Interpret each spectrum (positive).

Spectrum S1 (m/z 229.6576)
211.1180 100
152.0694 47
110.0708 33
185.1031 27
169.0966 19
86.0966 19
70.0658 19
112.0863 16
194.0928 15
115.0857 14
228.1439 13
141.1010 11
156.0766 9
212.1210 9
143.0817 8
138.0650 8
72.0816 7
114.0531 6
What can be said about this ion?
No annotation. RT = 1.4 min

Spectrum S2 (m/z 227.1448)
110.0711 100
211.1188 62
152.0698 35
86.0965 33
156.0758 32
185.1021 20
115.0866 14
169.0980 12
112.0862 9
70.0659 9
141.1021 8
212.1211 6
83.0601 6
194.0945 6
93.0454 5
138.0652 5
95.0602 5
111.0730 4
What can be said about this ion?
Unknown. RT = 1.4 min

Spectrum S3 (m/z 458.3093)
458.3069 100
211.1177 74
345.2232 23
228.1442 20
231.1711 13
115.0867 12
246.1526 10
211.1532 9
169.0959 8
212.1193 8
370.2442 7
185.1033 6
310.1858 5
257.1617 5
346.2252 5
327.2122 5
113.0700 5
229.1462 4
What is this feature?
Low-mass fragments fit 115.0867 C5H11N2O+, 113.0700 C5H9N2O+. RT = 1.4 min

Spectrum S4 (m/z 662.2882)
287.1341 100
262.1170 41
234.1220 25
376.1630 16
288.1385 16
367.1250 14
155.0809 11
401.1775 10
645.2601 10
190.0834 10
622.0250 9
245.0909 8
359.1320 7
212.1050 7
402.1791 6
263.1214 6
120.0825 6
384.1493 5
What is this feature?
Losses from the precursor: NH3 to 645.2601. Formula candidates: C32H44N3O12+ 0.27. RT = 1.5 min

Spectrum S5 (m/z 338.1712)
120.0807 100
166.0853 66 C9H12NO2+
145.0964 44 C6H13N2O2+
100.0755 34 C5H10NO+
110.0604 22
74.0601 22 C3H8NO+
267.1328 21 C13H19N2O4+ (C3H5NO lost)
127.0862 21 C6H11N2O+
173.0941 12 C12H13O+
249.1227 11 C13H17N2O3+ (C3H7NO2 lost)
121.0827 8
221.1301 8
167.0894 7
158.0943 7 C11H12N+
186.0862 7 C7H12N3O3+
149.0567 7
277.1194 7
268.1421 7
Which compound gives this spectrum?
[M+H]+ of C16H23N3O5; a weak lead is Ala-Thr-Phe, CC(N)C(=O)NC(C(=O)NC(Cc1ccccc1)C(=O)O)C(C)O or something close to it. RT = 1.8 min.
Structure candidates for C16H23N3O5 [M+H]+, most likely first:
  Ala-Thr-Phe, CC(N)C(=O)NC(C(=O)NC(Cc1ccccc1)C(=O)O)C(C)O, p=0.61
  Thr-Ala-Phe, CC(NC(=O)C(N)C(C)O)C(=O)NC(Cc1ccccc1)C(=O)O, p=0.05
  something else, p=0.34

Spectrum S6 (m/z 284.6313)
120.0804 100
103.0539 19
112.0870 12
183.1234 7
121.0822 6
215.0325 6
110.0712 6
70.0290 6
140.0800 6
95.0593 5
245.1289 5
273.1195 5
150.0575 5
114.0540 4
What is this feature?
Low-mass fragments fit 70.0290 C3H4NO+. RT = 1.8 min

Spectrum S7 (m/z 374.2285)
86.0966 100 C5H12N+
199.1802 61
261.1431 20 C11H21N2O5+
148.0599 19 C5H10NO4+
87.0998 7
130.0500 7
200.1825 6
227.1741 5 C12H23N2O2+
Best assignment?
[M+H]+ of C17H31N3O6; a weak lead is Ile-Ile-Glu, CCC(C)C(N)C(=O)NC(C(=O)NC(CCC(=O)O)C(=O)O)C(C)CC or something close to it. RT = 1.9 min.
Structure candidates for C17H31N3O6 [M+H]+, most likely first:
  Ile-Ile-Glu, CCC(C)C(N)C(=O)NC(C(=O)NC(CCC(=O)O)C(=O)O)C(C)CC, p=0.16
  Leu-Leu-Glu, CC(C)CC(N)C(=O)NC(CC(C)C)C(=O)NC(CCC(=O)O)C(=O)O, p=0.10
  Ile-Leu-Glu, CCC(C)C(N)C(=O)NC(CC(C)C)C(=O)NC(CCC(=O)O)C(=O)O, p=0.07
  Leu-Ile-Glu, CCC(C)C(NC(=O)C(N)CC(C)C)C(=O)NC(CCC(=O)O)C(=O)O, p=0.05
  something else, p=0.62

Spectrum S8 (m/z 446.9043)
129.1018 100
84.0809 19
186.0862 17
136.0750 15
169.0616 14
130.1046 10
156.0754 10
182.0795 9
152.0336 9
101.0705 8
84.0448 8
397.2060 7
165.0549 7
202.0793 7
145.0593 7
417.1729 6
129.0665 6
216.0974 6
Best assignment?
Low-mass fragments fit 101.0705 C4H9N2O+, 84.0809 C5H10N+, 84.0448 C4H6NO+. RT = 2.1 min

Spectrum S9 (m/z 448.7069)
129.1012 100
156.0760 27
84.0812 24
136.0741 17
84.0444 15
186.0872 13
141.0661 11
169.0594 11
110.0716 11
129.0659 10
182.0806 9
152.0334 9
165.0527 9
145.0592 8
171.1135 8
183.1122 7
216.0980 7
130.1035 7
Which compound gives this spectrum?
Low-mass fragments fit 84.0812 C5H10N+, 84.0444 C4H6NO+. RT = 2.1 min

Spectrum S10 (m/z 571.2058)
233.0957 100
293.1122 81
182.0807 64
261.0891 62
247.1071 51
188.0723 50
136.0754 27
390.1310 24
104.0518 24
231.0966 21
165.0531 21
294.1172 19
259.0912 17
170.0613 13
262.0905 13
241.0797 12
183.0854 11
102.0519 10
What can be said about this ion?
Formula candidates: C29H35N2O8S+ 0.16. RT = 2.2 min

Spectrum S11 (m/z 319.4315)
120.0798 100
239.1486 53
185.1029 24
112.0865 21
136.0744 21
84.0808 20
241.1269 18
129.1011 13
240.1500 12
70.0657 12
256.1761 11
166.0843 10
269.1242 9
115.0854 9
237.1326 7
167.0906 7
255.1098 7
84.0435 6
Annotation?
Low-mass fragments fit 115.0854 C5H11N2O+, 84.0808 C5H10N+, 84.0435 C4H6NO+, 70.0657 C4H8N+. RT = 2.3 min

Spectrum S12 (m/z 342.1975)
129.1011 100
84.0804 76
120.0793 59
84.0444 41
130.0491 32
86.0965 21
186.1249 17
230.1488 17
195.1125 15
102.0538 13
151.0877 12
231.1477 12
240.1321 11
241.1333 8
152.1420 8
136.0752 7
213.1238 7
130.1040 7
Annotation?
Low-mass fragments fit 152.1420 C10H18N+, 130.0491 C5H8NO3+, 102.0538 C4H8NO2+, 86.0965 C5H12N+, 84.0804 C5H10N+, 84.0444 C4H6NO+. RT = 2.3 min

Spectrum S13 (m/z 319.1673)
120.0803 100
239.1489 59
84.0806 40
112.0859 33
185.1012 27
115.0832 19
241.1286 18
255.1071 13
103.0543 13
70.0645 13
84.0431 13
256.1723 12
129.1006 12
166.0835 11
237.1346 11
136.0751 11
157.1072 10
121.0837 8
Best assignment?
Low-mass fragments fit 103.0543 C8H7+, 84.0806 C5H10N+, 84.0431 C4H6NO+, 70.0645 C4H8N+. RT = 2.3 min

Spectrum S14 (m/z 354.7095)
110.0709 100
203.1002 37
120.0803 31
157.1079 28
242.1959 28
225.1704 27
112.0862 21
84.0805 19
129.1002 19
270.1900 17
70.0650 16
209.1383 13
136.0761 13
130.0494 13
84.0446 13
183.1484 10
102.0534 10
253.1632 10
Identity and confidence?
Low-mass fragments fit 130.0494 C5H8NO3+, 102.0534 C4H8NO2+, 84.0805 C5H10N+, 84.0446 C4H6NO+, 70.0650 C4H8N+. RT = 2.3 min

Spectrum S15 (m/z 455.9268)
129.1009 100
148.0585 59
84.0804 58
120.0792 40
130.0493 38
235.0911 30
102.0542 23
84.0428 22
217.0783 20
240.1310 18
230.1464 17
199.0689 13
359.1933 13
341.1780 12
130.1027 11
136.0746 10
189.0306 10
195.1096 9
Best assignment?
Low-mass fragments fit 130.0493 C5H8NO3+, 102.0542 C4H8NO2+, 84.0804 C5H10N+. RT = 2.4 min

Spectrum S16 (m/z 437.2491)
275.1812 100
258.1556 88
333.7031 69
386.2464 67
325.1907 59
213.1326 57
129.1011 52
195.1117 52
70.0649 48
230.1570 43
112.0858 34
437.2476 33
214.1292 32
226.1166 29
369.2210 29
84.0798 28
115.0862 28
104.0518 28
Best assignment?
Low-mass fragments fit 115.0862 C5H11N2O+, 84.0798 C5H10N+, 70.0649 C4H8N+. RT = 2.4 min

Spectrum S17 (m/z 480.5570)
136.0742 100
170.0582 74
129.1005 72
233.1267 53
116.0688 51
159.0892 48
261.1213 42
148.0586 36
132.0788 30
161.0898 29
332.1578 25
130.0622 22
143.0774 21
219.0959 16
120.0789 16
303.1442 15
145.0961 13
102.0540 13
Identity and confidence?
Low-mass fragments fit 161.0898 C6H13N2O3+, 116.0688 C5H10NO2+, 102.0540 C4H8NO2+. RT = 2.4 min

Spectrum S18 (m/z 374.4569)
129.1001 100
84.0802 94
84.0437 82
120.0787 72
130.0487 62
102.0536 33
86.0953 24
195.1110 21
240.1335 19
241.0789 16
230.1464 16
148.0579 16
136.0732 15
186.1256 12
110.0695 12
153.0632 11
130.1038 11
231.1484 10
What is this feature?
Low-mass fragments fit 130.0487 C5H8NO3+, 102.0536 C4H8NO2+, 86.0953 C5H12N+, 84.0802 C5H10N+, 84.0437 C4H6NO+. RT = 2.5 min

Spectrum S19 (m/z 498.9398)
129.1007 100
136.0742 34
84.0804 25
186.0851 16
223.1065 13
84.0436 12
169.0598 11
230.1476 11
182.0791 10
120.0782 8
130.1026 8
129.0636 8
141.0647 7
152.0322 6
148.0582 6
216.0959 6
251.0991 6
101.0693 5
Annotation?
Low-mass fragments fit 101.0693 C4H9N2O+, 84.0804 C5H10N+, 84.0436 C4H6NO+. RT = 2.5 min

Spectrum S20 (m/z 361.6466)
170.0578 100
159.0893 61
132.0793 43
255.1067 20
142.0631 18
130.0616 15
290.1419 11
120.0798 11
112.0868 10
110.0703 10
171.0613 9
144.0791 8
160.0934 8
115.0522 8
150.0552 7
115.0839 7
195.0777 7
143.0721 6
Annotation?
Low-mass fragments fit 144.0791 C10H10N+, 132.0793 C9H10N+. RT = 2.5 min

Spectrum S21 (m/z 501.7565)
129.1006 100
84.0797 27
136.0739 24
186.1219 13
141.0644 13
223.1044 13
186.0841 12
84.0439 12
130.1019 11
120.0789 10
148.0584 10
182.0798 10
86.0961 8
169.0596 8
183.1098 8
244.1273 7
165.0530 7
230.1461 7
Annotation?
Low-mass fragments fit 86.0961 C5H12N+, 84.0797 C5H10N+, 84.0439 C4H6NO+. RT = 2.5 min

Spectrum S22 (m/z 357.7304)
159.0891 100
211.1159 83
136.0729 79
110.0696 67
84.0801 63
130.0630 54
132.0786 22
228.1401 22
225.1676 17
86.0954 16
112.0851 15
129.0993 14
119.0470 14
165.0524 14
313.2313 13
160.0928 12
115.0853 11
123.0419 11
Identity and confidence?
Low-mass fragments fit 115.0853 C5H11N2O+, 86.0954 C5H12N+, 84.0801 C5H10N+. RT = 2.5 min

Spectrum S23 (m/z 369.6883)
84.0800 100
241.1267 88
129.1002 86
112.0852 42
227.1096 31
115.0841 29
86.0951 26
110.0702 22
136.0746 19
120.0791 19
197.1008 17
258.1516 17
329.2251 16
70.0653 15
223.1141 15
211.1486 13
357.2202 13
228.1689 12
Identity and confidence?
Low-mass fragments fit 86.0951 C5H12N+, 84.0800 C5H10N+, 70.0653 C4H8N+. RT = 2.6 min

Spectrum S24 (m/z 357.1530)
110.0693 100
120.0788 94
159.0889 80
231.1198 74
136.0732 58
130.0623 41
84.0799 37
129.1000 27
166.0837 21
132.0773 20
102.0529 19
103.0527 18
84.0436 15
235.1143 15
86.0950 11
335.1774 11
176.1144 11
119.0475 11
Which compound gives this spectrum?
Low-mass fragments fit 102.0529 C4H8NO2+, 86.0950 C5H12N+, 84.0799 C5H10N+, 84.0436 C4H6NO+. RT = 2.6 min

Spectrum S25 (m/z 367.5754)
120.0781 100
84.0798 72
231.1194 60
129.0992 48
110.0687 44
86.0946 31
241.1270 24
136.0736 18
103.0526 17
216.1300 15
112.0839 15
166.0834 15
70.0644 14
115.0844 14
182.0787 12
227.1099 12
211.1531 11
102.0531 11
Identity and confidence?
Low-mass fragments fit 115.0844 C5H11N2O+, 102.0531 C4H8NO2+, 86.0946 C5H12N+, 84.0798 C5H10N+, 70.0644 C4H8N+. RT = 2.6 min

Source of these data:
Source: Mus musculus
Acquired on: impact
Preparation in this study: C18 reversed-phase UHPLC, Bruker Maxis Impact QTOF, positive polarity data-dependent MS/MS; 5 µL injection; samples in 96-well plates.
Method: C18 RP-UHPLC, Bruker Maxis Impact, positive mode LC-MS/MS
